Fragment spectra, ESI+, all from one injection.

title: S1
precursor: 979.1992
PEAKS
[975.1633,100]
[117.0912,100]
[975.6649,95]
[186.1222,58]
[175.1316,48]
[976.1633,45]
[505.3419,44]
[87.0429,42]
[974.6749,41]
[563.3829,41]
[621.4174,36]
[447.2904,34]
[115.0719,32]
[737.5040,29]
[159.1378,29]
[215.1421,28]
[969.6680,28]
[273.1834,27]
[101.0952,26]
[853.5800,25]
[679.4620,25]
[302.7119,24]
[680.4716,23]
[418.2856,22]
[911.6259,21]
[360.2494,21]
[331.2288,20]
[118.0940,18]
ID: Small ions: 159.1378 C9H19O2+, 117.0912 C6H13O2+. RT = 10.0 min

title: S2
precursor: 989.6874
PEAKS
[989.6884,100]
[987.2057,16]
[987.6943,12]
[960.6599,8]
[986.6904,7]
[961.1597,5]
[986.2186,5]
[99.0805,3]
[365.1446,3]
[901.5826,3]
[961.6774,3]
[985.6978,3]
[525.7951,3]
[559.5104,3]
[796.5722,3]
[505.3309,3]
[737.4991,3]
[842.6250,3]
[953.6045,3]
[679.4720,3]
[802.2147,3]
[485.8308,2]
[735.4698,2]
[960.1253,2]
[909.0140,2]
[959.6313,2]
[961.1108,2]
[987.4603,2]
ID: Small ions: 99.0805 C6H11O+. RT = 9.9 min

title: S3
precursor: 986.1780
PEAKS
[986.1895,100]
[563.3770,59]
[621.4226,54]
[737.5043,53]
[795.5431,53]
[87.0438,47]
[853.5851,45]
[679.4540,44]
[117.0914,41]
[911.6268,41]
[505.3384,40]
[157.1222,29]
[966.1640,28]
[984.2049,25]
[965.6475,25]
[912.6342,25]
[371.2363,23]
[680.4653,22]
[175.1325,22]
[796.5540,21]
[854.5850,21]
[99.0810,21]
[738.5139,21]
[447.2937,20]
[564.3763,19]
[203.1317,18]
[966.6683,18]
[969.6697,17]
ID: Small ions: 157.1222 C9H17O2+, 117.0914 C6H13O2+, 99.0810 C6H11O+, 87.0438 C4H7O2+. RT = 10.0 min

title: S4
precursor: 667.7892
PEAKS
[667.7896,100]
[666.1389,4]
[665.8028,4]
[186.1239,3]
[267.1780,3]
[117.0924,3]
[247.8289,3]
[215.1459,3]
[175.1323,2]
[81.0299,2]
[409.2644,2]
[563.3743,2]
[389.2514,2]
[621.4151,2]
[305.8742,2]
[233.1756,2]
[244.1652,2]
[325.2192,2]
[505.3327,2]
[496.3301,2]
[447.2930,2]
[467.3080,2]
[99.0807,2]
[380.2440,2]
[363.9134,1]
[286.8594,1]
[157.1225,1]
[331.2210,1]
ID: Reads as inorganic or metal-containing ion. A better scan would help confirm this. RT = 10.0 min

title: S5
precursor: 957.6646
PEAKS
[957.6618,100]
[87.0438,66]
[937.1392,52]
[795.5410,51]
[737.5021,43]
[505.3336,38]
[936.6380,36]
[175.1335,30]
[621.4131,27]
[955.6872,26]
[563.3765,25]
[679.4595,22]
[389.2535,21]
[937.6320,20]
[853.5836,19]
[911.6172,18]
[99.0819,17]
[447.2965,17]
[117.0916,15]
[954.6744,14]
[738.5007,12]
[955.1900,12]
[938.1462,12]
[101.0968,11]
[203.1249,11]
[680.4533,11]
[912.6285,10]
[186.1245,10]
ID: Small ions: 117.0916 C6H13O2+, 101.0968 C6H13O+, 87.0438 C4H7O2+. RT = 9.9 min

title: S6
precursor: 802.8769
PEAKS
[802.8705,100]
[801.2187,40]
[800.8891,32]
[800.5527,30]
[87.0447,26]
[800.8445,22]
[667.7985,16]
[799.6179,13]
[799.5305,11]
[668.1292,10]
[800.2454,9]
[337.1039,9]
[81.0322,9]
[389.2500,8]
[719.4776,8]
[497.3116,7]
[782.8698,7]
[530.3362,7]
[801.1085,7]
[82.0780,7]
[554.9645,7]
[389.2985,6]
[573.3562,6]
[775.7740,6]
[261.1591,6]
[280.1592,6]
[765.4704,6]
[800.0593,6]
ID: Precursor loses HF to 782.8698. Small ions: 87.0447 C4H7O2+. RT = 10.0 min

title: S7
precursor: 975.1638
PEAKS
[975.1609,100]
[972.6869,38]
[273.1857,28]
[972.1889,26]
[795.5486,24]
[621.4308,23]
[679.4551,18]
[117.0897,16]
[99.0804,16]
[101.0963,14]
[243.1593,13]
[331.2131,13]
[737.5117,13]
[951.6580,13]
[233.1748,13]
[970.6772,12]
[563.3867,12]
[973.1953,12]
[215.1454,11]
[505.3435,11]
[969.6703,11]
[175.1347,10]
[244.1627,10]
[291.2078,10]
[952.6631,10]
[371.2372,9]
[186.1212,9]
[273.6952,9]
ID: Small ions: 101.0963 C6H13O+, 99.0804 C6H11O+. RT = 9.9 min

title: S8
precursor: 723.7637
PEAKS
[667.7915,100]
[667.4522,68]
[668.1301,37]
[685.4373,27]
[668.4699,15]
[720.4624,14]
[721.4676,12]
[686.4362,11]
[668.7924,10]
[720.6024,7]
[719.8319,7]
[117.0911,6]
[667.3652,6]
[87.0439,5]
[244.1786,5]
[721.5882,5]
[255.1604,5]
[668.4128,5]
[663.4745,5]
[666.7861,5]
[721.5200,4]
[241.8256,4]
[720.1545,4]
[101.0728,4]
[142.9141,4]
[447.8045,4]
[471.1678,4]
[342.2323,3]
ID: Small ions: 117.0911 C6H13O2+, 87.0439 C4H7O2+. RT = 10.0 min

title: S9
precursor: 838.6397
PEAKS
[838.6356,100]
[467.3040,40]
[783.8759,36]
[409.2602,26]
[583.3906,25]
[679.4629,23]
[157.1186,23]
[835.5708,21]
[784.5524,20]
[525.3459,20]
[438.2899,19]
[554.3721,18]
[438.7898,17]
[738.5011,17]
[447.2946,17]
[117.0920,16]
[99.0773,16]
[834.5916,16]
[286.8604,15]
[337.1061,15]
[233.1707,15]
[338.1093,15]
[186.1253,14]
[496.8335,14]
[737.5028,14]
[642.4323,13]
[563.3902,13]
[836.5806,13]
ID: Best ion formula, uncertain: C46H89NNaO10+. This ion alone may not settle the call. RT = 9.9 min

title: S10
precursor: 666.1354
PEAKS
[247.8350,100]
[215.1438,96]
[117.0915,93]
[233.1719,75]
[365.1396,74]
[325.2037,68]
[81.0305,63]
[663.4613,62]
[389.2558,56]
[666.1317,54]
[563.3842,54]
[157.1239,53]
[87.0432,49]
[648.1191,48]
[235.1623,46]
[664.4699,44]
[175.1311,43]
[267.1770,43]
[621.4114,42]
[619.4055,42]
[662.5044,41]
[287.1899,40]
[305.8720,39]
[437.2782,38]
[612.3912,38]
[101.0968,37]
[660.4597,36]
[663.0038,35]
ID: Best ion formula, uncertain: C21H30N7O14P2+. A better scan would help confirm this. RT = 9.9 min

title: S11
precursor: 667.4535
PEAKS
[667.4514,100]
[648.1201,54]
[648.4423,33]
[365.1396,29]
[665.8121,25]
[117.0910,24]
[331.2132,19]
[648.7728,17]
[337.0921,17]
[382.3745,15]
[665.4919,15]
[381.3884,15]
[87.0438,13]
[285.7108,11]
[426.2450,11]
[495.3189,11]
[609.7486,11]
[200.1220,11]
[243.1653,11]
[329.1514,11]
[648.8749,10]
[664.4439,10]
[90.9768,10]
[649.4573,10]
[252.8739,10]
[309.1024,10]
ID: Small ions: 117.0910 C6H13O2+, 87.0438 C4H7O2+. RT = 9.8 min

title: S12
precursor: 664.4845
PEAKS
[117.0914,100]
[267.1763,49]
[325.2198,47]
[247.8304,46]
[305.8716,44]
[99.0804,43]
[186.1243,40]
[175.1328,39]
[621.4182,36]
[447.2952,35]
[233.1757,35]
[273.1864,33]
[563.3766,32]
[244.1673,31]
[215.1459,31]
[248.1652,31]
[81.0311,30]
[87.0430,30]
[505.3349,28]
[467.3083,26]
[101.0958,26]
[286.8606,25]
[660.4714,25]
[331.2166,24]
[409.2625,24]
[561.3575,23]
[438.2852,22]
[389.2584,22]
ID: Small ions: 117.0914 C6H13O2+, 99.0804 C6H11O+. RT = 9.9 min

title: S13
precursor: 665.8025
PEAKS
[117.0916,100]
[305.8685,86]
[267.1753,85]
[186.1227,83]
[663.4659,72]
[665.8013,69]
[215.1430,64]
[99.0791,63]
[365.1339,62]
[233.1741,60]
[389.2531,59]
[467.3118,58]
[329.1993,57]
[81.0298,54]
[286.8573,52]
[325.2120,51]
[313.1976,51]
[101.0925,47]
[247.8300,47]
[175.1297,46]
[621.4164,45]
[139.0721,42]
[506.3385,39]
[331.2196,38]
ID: Reads as inorganic or metal-containing ion. A better scan would help confirm this. RT = 9.9 min

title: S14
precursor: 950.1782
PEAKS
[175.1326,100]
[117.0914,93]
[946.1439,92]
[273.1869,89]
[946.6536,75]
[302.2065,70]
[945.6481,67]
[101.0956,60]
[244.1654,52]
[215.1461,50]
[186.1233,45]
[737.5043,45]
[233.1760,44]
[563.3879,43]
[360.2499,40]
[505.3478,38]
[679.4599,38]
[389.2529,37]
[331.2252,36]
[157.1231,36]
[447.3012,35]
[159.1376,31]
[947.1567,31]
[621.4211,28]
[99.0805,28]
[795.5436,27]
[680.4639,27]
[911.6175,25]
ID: Small ions: 117.0914 C6H13O2+, 99.0805 C6H11O+. RT = 9.8 min

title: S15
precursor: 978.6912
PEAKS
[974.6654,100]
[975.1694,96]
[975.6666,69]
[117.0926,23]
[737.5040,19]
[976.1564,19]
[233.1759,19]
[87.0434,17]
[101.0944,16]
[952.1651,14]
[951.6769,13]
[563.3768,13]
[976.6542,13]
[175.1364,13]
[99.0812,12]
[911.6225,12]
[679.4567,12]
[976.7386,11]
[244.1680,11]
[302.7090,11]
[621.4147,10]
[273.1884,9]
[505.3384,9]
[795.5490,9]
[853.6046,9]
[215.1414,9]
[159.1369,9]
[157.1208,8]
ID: Precursor loses HCN to 951.6769. Small ions: 99.0812 C6H11O+, 87.0434 C4H7O2+. RT = 9.9 min

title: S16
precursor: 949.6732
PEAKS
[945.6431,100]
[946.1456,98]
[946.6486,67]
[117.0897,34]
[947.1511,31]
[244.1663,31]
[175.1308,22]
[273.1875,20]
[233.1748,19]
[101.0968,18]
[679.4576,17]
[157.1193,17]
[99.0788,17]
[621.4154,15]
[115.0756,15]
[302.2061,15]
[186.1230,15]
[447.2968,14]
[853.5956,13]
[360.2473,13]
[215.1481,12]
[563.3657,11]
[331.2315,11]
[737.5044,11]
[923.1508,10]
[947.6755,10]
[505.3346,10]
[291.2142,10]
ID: Small ions: 115.0756 C6H11O2+, 101.0968 C6H13O+. RT = 9.7 min

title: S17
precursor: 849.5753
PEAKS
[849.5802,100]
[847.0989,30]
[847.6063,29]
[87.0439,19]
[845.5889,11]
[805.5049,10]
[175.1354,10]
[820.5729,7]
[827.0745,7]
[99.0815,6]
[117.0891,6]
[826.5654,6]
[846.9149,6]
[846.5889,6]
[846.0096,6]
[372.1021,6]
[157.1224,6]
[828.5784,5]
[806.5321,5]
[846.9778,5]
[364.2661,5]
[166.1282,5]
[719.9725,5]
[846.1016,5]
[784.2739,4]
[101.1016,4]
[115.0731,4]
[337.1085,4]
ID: Small ions: 157.1224 C9H17O2+, 87.0439 C4H7O2+. RT = 9.8 min

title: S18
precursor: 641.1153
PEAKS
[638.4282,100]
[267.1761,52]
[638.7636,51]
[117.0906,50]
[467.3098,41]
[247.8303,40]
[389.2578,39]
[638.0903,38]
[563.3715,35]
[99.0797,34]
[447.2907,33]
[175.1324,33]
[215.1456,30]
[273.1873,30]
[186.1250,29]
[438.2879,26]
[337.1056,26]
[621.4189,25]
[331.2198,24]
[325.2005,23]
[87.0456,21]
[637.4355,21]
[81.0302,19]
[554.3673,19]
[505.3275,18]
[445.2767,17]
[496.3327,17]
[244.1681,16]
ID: Best ion formula, uncertain: C30H25O16+. A better scan would help confirm this. Much of the strong signal is not assigned to this ion. RT = 9.7 min

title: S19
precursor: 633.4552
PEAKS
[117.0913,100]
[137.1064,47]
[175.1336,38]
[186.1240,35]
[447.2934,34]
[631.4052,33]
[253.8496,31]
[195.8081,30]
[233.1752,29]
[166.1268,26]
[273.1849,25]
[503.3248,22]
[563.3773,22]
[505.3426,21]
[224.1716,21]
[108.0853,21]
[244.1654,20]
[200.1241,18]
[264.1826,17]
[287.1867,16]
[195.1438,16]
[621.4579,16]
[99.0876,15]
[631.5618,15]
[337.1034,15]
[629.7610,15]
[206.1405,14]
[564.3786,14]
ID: Small ions: 137.1064 C8H13N2+, 117.0913 C6H13O2+. RT = 9.7 min

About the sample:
Source: Homo sapiens
Instrument: maXis
Preparation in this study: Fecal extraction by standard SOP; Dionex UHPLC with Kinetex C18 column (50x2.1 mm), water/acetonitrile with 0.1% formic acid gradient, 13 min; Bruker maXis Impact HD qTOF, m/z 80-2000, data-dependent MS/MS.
Material: feces
Title: Danone fermentation study
